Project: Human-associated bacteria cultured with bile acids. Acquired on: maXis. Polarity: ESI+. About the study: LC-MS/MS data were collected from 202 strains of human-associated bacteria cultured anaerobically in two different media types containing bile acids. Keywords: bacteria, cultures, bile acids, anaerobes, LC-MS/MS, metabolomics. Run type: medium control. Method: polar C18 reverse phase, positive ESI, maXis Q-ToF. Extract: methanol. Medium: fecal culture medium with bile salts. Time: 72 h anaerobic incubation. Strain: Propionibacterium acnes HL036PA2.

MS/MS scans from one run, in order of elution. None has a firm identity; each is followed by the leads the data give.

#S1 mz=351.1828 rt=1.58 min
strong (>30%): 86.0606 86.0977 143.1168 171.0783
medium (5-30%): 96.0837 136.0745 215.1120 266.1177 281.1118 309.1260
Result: Tentative composition C19H28ClN2O2+. This scan alone may not settle the call. Some main peaks are unassigned, so the spectrum may be mixed.

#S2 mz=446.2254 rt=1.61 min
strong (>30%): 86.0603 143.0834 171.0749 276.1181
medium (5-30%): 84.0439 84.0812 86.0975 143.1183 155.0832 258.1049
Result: Ion C18H32N5O8+, likely [M+H]+ of C18H31N5O8; structure open. This scan alone may not settle the call.
Candidates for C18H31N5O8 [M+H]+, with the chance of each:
  CC(C)CC(NC(=O)CN)C(=O)N1CC(O)CC1C(=O)NCC(=O)NC(CO)C(=O)O (in silico) (7%)
  CCC(C)C(NC(=O)CN)C(=O)N1CC(O)CC1C(=O)NCC(=O)NC(CO)C(=O)O (in silico) (3%)
  none of these (90%)

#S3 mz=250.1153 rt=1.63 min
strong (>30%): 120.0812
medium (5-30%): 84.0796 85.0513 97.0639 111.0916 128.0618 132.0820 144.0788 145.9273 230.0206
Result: Tentative composition C10H17N3NaO3+. Another ion of the same compound would help confirm this.

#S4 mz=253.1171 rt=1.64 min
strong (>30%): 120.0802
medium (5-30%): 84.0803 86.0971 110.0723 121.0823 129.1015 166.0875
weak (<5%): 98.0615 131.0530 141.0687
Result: [M+H]+ of C12H16N2O4; a weak lead is Ser-phe, NC(CO)C(=O)NC(Cc1ccccc1)C(=O)O or something close to it. This scan alone may not settle the call.
Candidates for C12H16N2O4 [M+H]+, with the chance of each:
  Ser-phe, NC(CO)C(=O)NC(Cc1ccccc1)C(=O)O (11%)
  H-Phe-Ser-OH, NC(Cc1ccccc1)C(=O)NC(CO)C(=O)O (6%)
  none of these (83%)

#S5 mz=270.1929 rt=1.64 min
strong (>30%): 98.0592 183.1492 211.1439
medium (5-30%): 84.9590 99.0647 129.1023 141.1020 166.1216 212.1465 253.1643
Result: [M+H]+ of C12H23N5O2; a weak lead is cyclo(L-Leu-Arg), CC(C)CC1NC(=O)C(CCCNC(=N)N)NC1=O or something close to it. Likely class: Carboxylic acids and derivatives.
Candidates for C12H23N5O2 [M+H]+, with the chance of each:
  cyclo(L-Leu-Arg), CC(C)CC1NC(=O)C(CCCNC(=N)N)NC1=O (57%)
  CCC(C)C1NC(=O)C(CCCNC(=N)N)NC1=O (in silico) (5%)
  none of these (38%)

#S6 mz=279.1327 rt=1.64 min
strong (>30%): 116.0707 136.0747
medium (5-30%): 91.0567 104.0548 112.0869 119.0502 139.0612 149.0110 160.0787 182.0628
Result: Ion formula C14H19N2O4+; adduct and structure open. This scan alone may not settle the call.

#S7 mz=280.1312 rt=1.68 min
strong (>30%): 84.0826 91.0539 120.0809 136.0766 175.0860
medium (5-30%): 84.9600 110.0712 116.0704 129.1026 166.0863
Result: [M+H]+ of C13H17N3O4; a weak lead is asparaginyl-phenylalanine, NC(=O)CC(N)C(=O)NC(Cc1ccccc1)C(=O)O or something close to it. This scan alone may not settle the call.
Candidates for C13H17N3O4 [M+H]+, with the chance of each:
  asparaginyl-phenylalanine, NC(=O)CC(N)C(=O)NC(Cc1ccccc1)C(=O)O (18%)
  NC(=O)C(Cc1ccccc1)NC(=O)C(N)CC(=O)O (6%)
  none of these (76%)

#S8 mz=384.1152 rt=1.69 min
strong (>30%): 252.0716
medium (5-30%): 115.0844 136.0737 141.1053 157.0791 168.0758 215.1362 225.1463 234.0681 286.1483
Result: Precursor loses C5H8O4 to 252.0716. [M+H]+ of C14H17N5O8; a weak lead is S-N6-succinyladenosine, O=C(O)CC(Nc1ncnc2c1ncn2C1OC(CO)C(O)C1O)C(=O)O or something close to it.
Candidates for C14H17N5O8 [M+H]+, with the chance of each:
  S-N6-succinyladenosine, O=C(O)CC(Nc1ncnc2c1ncn2C1OC(CO)C(O)C1O)C(=O)O (45%)
  Nc1nc2c(c(=O)[nH]1)n(CC=CC(=O)O)c(=O)n2C1OC(CO)C(O)C1O (7%)
  none of these (48%)

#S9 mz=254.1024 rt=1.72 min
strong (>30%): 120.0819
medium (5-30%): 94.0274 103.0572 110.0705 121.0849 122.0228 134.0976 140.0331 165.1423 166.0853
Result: Tentative composition C12H16NO5+. This scan alone may not settle the call.

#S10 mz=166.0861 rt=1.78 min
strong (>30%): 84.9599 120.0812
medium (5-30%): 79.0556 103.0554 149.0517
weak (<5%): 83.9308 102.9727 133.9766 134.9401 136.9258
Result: Precursor loses CH2O2 to 120.0812. Ion formula C9H12NO2+; adduct and structure open. This scan alone may not settle the call. Some main peaks are unassigned, so the spectrum may be mixed.

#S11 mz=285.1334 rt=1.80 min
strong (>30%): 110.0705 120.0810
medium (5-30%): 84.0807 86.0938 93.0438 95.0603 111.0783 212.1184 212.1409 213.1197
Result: Ion C15H17N4O2+, likely [M+H]+ of C15H16N4O2; structure open. This scan alone may not settle the call.
Candidates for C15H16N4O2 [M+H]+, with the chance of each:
  CYCLO(-HIS-PHE), O=C1NC(Cc2cnc[nH]2)C(=O)NC1Cc1ccccc1 (28%)
  none of these (72%)

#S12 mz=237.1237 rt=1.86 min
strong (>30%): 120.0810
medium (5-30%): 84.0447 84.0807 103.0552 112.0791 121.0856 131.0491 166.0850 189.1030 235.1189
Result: Ion C12H17N2O3+, likely [M+H]+ of C12H16N2O3; structure open. Likely class: Carboxylic acids and derivatives.
Candidates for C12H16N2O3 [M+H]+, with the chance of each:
  beta-Ala-Phe, NCCC(=O)NC(Cc1ccccc1)C(=O)O (20%)
  Ala-phe, CC(N)C(=O)NC(Cc1ccccc1)C(=O)O (9%)
  none of these (71%)

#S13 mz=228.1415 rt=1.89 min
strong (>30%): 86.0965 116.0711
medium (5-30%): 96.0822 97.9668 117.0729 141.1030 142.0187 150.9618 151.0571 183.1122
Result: Tentative composition C12H22NOS+. Some main peaks are unassigned, so the spectrum may be mixed.

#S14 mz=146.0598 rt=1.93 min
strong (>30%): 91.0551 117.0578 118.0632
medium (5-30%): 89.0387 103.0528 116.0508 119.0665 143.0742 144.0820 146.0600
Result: Precursor loses HNCO to 103.0528. Ion formula C9H8NO+; adduct and structure open. This scan alone may not settle the call.

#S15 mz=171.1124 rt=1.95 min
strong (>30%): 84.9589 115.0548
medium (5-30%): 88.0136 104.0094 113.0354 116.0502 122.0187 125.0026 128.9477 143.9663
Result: Tentative composition C8H15N2O2+. Some main peaks are unassigned, so the spectrum may be mixed.

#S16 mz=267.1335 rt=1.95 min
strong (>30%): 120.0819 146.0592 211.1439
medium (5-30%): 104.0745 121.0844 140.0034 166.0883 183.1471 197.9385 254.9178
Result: Tentative composition C13H19N2O4+.

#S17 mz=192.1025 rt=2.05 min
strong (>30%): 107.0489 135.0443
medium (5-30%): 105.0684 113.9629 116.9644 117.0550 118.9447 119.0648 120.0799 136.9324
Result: Tentative composition C11H14NO2+. May be an in-source fragment.

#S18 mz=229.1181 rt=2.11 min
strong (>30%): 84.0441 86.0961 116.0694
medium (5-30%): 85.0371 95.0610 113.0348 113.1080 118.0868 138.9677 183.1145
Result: [M+H]+ of C10H16N2O4; a weak lead is Pyroglutamylvaline, CC(C)C(NC(=O)C1CCC(=O)N1)C(=O)O or something close to it. Likely class: Carboxylic acids and derivatives.
Candidates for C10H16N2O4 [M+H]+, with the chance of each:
  Pyroglutamylvaline, CC(C)C(NC(=O)C1CCC(=O)N1)C(=O)O (44%)
  none of these (56%)

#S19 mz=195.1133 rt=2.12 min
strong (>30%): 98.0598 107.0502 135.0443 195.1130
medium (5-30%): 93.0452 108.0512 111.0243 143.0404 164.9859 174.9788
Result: Tentative composition C10H15N2O2+.

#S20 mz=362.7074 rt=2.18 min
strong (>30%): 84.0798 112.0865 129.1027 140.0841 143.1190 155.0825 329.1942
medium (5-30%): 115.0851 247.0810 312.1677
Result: Low-mass fragments fit 129.1027 C6H13N2O+, 112.0865 C5H10N3+, 84.0798 C5H10N+.

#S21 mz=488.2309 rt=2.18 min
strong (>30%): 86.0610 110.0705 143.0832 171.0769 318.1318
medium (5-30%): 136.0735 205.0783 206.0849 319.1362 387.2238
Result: Tentative composition C24H34N5O4S+. This scan alone may not settle the call.
Candidates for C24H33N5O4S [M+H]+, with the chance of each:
  Cc1ncsc1-c1ccc(CNC(=O)C2CC(O)CN2C(=O)C(NC(=O)CN)C(C)(C)C)cc1 (31%)
  none of these (69%)

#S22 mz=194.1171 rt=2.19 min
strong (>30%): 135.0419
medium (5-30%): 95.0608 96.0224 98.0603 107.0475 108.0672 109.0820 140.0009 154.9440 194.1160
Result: Tentative composition C11H16NO2+. Some main peaks are unassigned, so the spectrum may be mixed.

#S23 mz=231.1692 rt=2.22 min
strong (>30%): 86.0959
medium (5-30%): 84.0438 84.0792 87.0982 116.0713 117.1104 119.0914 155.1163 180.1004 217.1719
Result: Ion C11H23N2O3+, likely [M+H]+ of C11H22N2O3; structure open. Likely class: Carboxylic acids and derivatives. This scan alone may not settle the call.

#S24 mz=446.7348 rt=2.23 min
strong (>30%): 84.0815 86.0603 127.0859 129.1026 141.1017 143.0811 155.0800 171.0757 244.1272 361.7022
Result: Low-mass fragments fit 171.0757 C7H11N2O3+, 143.0811 C6H11N2O2+, 129.1026 C6H13N2O+, 86.0603 C4H8NO+, 84.0815 C5H10N+.

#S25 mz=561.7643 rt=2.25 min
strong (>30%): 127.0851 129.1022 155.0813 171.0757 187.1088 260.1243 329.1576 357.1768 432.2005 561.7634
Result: Low-mass fragments fit 171.0757 C7H11N2O3+.

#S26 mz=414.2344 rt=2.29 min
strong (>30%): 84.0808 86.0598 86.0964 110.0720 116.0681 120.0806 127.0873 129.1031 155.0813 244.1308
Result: Ion C18H32N5O6+, likely [M+H]+ of C18H31N5O6; structure open. Likely class: Polypeptides. This scan alone may not settle the call.

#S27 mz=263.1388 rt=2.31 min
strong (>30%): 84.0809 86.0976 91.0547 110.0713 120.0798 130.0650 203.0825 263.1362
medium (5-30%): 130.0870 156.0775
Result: Tentative composition C14H19N2O3+.

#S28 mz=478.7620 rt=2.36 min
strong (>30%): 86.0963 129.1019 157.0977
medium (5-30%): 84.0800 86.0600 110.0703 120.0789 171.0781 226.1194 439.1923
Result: Low-mass fragments fit 86.0963 C5H12N+, 86.0600 C4H8NO+, 84.0800 C5H10N+.

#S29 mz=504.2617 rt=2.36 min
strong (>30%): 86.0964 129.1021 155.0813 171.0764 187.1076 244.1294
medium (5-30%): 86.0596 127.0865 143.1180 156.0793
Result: Low-mass fragments fit 171.0764 C7H11N2O3+, 143.1180 C7H15N2O+, 86.0964 C5H12N+, 86.0596 C4H8NO+.

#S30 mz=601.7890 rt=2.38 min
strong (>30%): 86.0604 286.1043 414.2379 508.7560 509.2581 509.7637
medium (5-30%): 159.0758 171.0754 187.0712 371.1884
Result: Low-mass fragments fit 159.0758 C6H11N2O3+, 86.0604 C4H8NO+.

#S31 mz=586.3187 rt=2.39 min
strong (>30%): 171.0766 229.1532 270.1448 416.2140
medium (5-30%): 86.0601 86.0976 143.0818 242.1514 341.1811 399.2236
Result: Ion C25H44N7O9+, likely [M+H]+ of C25H43N7O9; structure open.

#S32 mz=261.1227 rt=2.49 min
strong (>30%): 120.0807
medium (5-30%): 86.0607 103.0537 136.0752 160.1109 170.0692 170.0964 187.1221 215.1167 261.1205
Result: Likely cyclo(-L-Phe-D-6-Hyp), O=C1C(Cc2ccccc2)N=C(O)C2(O)CCCN12 or a close isomer (C14H16N2O3, [M+H]+). Likely class: Carboxylic acids and derivatives.
Candidates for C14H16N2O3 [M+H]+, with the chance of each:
  cyclo(Phe-4-Hyp), O=C1C(Cc2ccccc2)N=C(O)C2CC(O)CN12 (30%)
  cyclo(-L-Phe-D-6-Hyp), O=C1C(Cc2ccccc2)N=C(O)C2(O)CCCN12 (22%)
  O=C1NC(Cc2ccccc2)C(=O)N2CCC(O)C12 (8%)
  3S-hydroxylcyclo(S-Pro-S-Phe), O=C1NC(Cc2ccccc2)C(=O)N2C(O)CCC12 (6%)
  none of these (34%)

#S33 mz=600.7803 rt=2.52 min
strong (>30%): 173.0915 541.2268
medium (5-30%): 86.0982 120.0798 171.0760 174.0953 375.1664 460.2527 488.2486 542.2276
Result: Low-mass fragments fit 173.0915 C7H13N2O3+, 171.0760 C7H11N2O3+, 120.0798 C8H10N+.

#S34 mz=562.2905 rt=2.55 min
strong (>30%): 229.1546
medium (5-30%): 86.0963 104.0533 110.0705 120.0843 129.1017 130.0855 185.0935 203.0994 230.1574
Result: Ion C24H44N5O8S+, likely [M+H]+ of C24H43N5O8S; structure open. This scan alone may not settle the call.
